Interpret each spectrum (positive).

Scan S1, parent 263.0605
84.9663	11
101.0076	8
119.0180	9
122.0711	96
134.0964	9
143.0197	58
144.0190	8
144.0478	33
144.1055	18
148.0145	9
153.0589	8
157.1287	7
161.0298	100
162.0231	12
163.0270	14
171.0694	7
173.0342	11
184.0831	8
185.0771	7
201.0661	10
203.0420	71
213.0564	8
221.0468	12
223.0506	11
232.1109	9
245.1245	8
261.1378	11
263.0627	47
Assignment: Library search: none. Formula: undetermined. By mass alone: 122.0711 C6H8N3+. RT 0.3 min.

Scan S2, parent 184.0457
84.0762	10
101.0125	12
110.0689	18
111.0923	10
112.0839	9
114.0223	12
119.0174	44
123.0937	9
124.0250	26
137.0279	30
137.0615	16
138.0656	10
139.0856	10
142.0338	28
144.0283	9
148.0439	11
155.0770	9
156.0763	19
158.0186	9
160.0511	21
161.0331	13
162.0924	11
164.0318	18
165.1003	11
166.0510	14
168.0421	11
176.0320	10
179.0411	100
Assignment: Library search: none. Formula: undetermined. Precursor loses C2H4O2 to 124.0250. RT 0.3 min.

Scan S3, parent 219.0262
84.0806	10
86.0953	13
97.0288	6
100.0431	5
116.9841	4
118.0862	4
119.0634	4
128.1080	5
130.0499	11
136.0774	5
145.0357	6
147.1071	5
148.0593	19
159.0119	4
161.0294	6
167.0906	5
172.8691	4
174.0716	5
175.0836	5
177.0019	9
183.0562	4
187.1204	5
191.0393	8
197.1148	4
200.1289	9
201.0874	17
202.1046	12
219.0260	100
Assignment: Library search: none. Formula: undetermined. By mass alone: 130.0499 C5H8NO3+, 97.0288 C5H5O2+. RT 0.3 min.

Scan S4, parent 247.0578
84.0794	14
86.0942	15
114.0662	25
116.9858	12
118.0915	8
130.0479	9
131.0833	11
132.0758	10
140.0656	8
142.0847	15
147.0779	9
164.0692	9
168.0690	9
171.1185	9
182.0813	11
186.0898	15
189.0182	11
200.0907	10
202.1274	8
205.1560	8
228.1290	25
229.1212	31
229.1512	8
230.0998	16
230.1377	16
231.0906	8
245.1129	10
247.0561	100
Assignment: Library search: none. Formula: undetermined. By mass alone: 114.0662 C4H8N3O+. RT 0.3 min.

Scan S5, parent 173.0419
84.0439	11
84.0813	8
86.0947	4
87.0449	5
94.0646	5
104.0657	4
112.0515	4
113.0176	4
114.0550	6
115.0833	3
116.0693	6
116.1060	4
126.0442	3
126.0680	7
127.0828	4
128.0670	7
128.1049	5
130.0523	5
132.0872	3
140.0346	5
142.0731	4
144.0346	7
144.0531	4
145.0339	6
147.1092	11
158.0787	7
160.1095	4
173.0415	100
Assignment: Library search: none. Formula: undetermined. RT 0.3 min.

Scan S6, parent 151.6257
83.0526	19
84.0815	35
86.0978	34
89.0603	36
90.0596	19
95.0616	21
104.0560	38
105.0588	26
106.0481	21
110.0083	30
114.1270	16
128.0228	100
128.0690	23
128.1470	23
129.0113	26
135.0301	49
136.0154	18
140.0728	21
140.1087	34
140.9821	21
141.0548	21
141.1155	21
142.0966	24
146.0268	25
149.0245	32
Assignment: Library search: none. Formula: undetermined. RT 0.3 min.

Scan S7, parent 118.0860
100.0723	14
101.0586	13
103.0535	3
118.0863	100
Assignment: The ion is C5H12NO2+. RT 0.3 min.

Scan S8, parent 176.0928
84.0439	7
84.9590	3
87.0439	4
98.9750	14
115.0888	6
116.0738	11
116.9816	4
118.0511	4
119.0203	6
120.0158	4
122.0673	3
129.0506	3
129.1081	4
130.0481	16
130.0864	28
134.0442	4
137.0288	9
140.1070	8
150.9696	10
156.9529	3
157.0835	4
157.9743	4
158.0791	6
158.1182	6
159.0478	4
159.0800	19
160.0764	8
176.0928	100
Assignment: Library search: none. Formula: undetermined. Precursor loses CH2O2 to 130.0864. By mass alone: 130.0864 C6H12NO2+, 87.0439 C4H7O2+, 84.0439 C4H6NO+. Often a marker: 84.0439 (glutamate or glutamine fragment); isomers are possible. RT 0.3 min.

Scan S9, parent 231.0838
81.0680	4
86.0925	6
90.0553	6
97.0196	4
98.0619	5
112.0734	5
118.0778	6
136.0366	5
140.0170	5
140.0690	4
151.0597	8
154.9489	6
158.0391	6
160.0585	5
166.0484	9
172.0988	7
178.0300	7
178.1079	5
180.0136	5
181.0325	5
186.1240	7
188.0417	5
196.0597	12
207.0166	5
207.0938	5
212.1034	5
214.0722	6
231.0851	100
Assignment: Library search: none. Formula: undetermined. By mass alone: 151.0597 C5H11O5+, 90.0553 C3H8NO2+. RT 0.4 min.

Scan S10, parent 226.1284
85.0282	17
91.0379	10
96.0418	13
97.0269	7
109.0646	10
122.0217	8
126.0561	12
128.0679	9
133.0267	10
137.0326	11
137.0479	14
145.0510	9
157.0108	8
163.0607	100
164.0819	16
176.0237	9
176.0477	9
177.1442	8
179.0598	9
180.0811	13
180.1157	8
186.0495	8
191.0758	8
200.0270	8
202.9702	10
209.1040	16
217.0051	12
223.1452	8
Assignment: Ion C8H20NO6+, likely [M+NH4]+ of C8H16O6; structure open. RT 0.4 min.
Candidates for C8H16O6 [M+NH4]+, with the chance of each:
0.48 Eleutheroside C, CCOC1OC(CO)C(O)C(O)C1O
0.52 something else
Annotated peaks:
85.0282 C4H5O2+ (loss of C4H15NO4)
91.0379 C3H7O3+ (loss of C5H13NO3)
109.0646 C7H9O+ (loss of CH11NO5)
163.0607 C6H11O5+ (loss of C2H9NO)

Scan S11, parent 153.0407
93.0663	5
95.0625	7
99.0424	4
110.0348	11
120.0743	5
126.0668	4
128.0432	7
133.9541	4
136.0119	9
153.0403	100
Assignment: Tentatively Oxypurinol, O=c1nc2[nH][nH]cc-2c(=O)[nH]1 (C5H4N4O2, [M+H]+). RT 0.6 min.

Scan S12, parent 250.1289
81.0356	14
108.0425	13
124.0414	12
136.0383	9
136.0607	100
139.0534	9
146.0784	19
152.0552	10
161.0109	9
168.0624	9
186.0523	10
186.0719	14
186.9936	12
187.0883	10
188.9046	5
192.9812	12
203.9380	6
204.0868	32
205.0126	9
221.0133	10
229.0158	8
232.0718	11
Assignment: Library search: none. Formula candidates: C10H20NO6+ (33% of fragment height). Precursor loses C2H6O to 204.0868. RT 0.8 min.

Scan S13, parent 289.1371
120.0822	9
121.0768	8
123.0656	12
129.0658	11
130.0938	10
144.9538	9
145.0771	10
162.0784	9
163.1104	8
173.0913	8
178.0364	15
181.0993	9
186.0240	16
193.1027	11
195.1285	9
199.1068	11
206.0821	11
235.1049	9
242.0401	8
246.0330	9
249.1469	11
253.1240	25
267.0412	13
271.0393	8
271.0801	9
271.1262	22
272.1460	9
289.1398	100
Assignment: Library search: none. Formula: undetermined. Precursor loses H2O to 271.1262, 3 H2O to 235.1049. By mass alone: 173.0913 C7H13N2O3+. RT 0.9 min.

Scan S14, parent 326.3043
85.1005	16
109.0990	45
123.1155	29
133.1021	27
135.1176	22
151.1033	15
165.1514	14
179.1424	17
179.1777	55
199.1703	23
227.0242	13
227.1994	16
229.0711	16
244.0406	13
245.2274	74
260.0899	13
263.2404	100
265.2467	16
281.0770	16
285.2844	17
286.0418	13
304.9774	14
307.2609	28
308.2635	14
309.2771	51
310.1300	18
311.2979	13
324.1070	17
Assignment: Ion formula probably C20H40NO2+. Some main peaks are unassigned, so the spectrum may be mixed. RT 1.3 min.

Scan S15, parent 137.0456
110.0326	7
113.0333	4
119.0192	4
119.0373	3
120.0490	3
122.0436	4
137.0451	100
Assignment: Ion formula probably C5H5N4O+. RT 1.4 min.

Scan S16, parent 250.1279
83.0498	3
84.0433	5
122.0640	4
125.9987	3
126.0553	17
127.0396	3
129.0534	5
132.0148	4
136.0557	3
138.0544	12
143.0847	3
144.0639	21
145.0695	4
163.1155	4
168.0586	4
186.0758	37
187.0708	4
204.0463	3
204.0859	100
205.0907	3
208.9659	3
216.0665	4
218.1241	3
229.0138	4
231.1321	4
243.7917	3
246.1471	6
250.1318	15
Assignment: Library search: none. Formula candidates: C10H20NO6+ (41% of fragment height). Top candidate: [M+H]+ of C10H19NO6. Assuming C10H20NO6+: fragments: 204.0859 C8H14NO5+, 186.0758 C8H12NO4+, 138.0544 C7H8NO2+, 126.0553 C6H8NO2+, 84.0433 C4H6NO+. Precursor loses C2H6O to 204.0859. RT 1.5 min.

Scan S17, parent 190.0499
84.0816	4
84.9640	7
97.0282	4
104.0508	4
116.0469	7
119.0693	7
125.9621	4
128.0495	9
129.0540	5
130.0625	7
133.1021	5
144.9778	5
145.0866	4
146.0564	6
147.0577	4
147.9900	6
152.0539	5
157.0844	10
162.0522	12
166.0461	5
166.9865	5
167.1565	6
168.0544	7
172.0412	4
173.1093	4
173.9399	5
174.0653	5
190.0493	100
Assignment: Ion formula probably C10H8NO3+. RT 1.8 min.

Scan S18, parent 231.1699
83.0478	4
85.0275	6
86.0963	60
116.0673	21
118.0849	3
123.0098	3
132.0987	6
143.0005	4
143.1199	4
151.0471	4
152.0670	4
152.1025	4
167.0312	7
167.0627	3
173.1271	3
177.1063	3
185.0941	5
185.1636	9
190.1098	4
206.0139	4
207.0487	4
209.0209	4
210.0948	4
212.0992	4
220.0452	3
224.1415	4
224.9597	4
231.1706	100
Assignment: Ion C11H23N2O3+, likely [M+H]+ of C11H22N2O3; structure open. Likely class: Carboxylic acids and derivatives. RT 1.8 min.
Annotated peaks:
85.0275 C4H5O2+ (loss of C7H18N2O)
86.0963 C5H12N+ (loss of C6H11NO3)
185.1636 C10H21N2O+ (loss of CH2O2)
231.1706 C11H23N2O3+ (precursor)

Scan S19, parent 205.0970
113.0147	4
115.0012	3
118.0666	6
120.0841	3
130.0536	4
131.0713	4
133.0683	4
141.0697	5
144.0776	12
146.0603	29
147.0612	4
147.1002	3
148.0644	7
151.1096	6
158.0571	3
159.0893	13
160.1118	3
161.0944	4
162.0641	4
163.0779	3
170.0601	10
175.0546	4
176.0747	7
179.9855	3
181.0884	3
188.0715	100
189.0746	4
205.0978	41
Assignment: The ion is C11H13N2O2+. This scan alone may not settle the call. RT 1.8 min.

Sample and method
Source: Mus musculus
Instrument: Bruker impact HD (Q-TOF)
Study design: Untargeted metabolomics of maternal and fetal samples from mice at embryonic day 15.5 in a maternal immune stimulation (MIA) pregnancy model.
Time: embryonic day 15.5
Dataset: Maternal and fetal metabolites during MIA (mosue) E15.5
